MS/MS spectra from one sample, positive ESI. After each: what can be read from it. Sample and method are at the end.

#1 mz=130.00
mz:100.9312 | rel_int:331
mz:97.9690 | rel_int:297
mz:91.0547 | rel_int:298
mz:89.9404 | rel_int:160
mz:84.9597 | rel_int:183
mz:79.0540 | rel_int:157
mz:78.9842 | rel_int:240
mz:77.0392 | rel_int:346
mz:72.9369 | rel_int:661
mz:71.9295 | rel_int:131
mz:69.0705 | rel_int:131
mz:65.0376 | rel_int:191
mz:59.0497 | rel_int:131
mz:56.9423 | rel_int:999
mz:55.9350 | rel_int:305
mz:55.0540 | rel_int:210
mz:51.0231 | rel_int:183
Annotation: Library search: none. No formula scored well. tR 24.3 min.

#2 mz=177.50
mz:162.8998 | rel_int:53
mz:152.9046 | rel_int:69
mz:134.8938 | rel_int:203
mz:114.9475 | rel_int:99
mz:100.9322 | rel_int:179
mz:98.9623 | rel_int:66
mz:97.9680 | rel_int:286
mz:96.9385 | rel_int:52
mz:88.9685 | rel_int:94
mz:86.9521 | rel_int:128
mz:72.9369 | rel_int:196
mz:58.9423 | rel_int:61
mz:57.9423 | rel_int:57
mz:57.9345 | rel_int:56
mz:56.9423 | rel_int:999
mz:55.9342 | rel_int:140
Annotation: Likely inorganic or metal-containing ion. This scan alone may not settle the call. Estimated probability 0.78. tR 23.2 min.

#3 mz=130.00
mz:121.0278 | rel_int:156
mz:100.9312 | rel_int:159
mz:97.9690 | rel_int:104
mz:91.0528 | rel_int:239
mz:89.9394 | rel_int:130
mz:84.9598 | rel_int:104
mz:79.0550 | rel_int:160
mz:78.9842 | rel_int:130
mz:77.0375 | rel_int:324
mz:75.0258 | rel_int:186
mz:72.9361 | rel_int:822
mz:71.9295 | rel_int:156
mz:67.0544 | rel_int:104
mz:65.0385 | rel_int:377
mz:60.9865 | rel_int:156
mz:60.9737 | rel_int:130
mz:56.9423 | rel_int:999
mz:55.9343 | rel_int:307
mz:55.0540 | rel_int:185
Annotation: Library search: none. No formula scored well. tR 24.4 min.

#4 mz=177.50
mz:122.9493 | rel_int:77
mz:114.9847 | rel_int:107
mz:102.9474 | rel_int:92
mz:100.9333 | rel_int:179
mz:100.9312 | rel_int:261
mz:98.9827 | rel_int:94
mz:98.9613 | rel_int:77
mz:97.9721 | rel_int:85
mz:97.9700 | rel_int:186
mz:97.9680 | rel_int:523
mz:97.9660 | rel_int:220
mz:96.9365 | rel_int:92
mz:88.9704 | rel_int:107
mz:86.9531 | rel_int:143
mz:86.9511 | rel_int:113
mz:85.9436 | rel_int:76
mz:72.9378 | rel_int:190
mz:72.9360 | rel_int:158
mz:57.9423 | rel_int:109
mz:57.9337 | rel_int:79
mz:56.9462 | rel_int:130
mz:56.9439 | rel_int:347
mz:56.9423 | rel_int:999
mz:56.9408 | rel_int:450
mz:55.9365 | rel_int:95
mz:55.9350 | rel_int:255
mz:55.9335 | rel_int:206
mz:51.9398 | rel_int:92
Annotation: Likely inorganic or metal-containing ion. This scan alone may not settle the call. Estimated probability 0.78. tR 23.5 min.

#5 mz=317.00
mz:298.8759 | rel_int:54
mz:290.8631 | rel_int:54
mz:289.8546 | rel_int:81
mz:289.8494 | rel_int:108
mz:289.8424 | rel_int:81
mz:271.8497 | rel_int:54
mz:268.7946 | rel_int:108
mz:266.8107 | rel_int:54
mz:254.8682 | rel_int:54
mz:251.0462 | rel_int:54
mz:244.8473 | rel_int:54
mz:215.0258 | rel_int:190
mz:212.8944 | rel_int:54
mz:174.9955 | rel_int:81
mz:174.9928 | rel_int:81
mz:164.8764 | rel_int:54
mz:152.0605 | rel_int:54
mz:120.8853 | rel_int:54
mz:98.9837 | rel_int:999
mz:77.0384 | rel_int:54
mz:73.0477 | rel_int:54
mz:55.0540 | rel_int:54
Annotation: Likely inorganic or metal-containing ion. Estimated probability 0.65. tR 24.5 min.

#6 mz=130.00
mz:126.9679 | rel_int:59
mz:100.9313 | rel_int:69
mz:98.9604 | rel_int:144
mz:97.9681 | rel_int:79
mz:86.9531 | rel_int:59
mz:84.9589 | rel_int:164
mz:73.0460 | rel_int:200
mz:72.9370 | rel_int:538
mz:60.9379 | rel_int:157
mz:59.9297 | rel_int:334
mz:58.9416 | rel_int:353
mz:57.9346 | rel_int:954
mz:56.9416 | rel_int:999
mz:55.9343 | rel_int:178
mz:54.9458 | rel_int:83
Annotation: Likely inorganic or metal-containing ion. Estimated probability 0.80. tR 23.2 min.

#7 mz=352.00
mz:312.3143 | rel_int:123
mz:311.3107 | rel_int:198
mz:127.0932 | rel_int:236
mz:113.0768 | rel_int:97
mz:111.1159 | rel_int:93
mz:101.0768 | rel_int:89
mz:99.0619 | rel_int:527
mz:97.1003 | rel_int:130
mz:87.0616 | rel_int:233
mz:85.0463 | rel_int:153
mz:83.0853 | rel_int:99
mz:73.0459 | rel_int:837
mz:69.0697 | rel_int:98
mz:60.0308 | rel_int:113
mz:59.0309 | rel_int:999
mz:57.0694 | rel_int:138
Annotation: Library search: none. No formula scored well. Low-mass fragments fit 83.0853 C6H11+, 69.0697 C5H9+. tR 20.4 min.

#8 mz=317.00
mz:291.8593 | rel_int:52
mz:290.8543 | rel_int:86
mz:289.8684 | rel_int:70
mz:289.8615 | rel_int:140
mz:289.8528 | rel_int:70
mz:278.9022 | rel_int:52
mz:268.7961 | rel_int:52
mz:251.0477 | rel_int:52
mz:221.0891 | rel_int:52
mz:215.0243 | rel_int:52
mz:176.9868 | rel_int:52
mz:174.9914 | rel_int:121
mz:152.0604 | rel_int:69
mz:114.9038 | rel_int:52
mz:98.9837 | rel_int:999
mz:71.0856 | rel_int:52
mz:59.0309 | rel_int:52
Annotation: Likely inorganic or metal-containing ion. Estimated probability 0.65. tR 23.8 min.

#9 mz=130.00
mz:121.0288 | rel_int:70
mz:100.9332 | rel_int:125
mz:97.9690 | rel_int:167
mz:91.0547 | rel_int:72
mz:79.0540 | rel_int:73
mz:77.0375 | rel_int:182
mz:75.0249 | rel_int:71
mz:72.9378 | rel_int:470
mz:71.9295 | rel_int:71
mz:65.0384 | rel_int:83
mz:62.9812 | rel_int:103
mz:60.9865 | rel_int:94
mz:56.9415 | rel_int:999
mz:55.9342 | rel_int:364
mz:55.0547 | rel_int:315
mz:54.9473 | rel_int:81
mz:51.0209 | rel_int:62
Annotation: Likely inorganic or metal-containing ion. This scan alone may not settle the call. Estimated probability 0.78. tR 23.8 min.

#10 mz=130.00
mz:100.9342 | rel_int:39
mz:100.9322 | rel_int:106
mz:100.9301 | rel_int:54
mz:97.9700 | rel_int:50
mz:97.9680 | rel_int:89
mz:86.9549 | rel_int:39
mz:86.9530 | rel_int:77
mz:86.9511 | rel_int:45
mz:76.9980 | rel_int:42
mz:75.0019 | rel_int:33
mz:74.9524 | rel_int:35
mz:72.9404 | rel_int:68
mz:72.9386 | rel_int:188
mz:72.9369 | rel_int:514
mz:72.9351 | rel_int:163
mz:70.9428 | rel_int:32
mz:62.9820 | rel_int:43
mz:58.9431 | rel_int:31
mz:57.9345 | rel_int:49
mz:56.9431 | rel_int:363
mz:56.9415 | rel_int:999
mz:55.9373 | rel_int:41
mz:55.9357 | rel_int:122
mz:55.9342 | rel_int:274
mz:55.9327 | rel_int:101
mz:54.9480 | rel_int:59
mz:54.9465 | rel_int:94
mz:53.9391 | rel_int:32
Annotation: Likely inorganic or metal-containing ion. This scan alone may not settle the call. Estimated probability 0.78. tR 23.3 min.

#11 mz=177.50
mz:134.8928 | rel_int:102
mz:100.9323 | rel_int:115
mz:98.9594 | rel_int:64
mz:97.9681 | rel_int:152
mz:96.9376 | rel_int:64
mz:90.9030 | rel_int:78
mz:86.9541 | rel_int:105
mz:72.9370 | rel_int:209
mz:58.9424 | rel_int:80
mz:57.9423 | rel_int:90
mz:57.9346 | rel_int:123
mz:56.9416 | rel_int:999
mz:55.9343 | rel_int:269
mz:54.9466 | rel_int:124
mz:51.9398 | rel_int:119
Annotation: Likely inorganic or metal-containing ion. This scan alone may not settle the call. Estimated probability 0.78. tR 23.4 min.

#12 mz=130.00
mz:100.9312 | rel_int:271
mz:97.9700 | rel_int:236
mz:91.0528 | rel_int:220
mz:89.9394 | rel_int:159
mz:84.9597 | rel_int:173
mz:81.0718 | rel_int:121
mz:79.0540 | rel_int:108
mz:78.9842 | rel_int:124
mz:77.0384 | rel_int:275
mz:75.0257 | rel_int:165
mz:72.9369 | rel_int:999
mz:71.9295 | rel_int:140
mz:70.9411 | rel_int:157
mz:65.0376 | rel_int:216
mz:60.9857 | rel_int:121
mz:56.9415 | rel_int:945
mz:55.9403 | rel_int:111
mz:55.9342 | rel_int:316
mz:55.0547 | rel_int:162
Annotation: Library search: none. No formula scored well. tR 24.1 min.

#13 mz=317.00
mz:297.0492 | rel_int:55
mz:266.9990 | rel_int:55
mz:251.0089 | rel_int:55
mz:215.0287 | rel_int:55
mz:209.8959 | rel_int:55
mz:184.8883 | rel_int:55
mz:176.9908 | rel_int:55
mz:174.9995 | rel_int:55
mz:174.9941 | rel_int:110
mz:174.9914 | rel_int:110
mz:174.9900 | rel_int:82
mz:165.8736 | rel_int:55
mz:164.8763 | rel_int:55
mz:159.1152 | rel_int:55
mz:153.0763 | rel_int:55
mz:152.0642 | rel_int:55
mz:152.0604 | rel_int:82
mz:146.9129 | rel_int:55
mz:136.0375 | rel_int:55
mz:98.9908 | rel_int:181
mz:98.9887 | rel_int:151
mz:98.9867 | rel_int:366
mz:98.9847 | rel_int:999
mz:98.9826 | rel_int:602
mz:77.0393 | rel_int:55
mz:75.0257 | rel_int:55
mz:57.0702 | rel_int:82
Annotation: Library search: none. No formula scored well. Low-mass fragments fit 57.0702 C4H9+. tR 22.2 min.

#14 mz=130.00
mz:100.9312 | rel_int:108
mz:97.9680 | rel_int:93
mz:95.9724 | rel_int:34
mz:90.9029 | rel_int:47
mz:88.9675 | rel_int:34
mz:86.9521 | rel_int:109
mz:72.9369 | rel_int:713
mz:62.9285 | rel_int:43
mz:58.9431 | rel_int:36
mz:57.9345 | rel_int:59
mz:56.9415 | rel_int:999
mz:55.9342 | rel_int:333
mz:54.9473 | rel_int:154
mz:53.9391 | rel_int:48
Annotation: Likely inorganic or metal-containing ion. This scan alone may not settle the call. Estimated probability 0.78. tR 23.2 min.

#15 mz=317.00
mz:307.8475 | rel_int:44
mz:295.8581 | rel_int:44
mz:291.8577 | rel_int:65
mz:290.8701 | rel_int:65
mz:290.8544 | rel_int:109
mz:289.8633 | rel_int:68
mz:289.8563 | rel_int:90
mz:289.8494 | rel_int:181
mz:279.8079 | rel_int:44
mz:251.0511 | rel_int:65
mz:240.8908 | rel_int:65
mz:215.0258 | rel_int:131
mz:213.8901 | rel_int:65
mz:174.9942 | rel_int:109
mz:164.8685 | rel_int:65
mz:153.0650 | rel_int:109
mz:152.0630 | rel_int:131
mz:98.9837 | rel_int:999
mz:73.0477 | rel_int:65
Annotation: Likely inorganic or metal-containing ion. Estimated probability 0.65. tR 24.2 min.

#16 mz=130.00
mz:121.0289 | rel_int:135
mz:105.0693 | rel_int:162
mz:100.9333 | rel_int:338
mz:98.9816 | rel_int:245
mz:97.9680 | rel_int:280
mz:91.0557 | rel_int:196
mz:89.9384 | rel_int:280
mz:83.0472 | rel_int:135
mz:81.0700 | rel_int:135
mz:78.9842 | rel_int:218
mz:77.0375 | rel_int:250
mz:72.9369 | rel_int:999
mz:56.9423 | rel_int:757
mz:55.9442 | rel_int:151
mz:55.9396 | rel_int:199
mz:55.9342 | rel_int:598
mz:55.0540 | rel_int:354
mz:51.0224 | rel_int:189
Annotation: Likely inorganic or metal-containing ion. Estimated probability 0.65. tR 24.3 min.

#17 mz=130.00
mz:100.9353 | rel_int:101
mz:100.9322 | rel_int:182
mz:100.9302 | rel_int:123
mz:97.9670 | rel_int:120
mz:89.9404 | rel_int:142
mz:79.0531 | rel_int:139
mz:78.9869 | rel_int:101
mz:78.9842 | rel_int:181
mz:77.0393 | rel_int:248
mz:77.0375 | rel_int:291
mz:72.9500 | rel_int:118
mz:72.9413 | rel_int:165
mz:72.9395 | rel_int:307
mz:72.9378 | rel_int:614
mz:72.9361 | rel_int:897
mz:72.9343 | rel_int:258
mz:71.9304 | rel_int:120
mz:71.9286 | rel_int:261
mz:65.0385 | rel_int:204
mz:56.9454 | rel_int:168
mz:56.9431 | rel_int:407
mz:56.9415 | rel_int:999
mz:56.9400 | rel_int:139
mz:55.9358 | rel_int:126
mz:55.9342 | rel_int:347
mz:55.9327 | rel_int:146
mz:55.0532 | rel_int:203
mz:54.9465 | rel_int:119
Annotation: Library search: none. No formula scored well. tR 24.3 min.

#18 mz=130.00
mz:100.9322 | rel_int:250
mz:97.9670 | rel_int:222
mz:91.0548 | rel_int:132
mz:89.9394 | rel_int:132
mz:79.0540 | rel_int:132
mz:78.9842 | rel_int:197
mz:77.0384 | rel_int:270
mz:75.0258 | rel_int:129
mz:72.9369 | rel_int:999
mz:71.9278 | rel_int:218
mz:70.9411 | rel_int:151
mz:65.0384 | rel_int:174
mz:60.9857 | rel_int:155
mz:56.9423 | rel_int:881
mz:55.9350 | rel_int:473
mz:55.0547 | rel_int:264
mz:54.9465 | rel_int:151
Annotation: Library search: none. No formula scored well. tR 24.1 min.

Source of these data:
Organism listed for the study: Water
Material: drinking water passive sampler extract
Method: in-house method, reversed-phase LC-HRMS
